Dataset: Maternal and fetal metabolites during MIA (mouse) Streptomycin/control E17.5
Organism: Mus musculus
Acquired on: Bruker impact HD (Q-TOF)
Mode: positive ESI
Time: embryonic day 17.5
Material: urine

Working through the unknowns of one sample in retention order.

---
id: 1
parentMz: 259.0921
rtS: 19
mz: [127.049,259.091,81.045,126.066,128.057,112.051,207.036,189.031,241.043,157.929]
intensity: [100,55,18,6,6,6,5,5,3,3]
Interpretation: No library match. Formula: undetermined. Neutral losses: C5H8O4 to 127.049.

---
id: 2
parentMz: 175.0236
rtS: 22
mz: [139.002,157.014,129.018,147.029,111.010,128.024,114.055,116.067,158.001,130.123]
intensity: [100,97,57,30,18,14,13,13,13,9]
ann: [null,"C6H5O5+","C5H5O4+","C5H7O5+",null,null,null,null,null,null]
Interpretation: Tentatively Aconitic acid, O=C(O)C=C(CC(=O)O)C(=O)O or a related isomer (C6H6O6, [M+H]+). This scan alone may not settle the call. (p = 0.56).
Possible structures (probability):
Aconitic acid, O=C(O)C=C(CC(=O)O)C(=O)O as [M+H]+, p=0.36
Citric acid, O=C(O)CC(O)(CC(=O)O)C(=O)O as [M+H-H2O]+, p=0.13
3,4-dihydroxyhexa-2,4-dienedioic acid, O=C(O)C=C(O)C(O)=CC(=O)O as [M+H]+, p=0.06
something else, p=0.45

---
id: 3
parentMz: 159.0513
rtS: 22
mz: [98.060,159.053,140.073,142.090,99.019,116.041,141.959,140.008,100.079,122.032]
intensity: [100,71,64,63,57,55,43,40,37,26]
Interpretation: Best ion formula, uncertain: C4H7N4O3+.
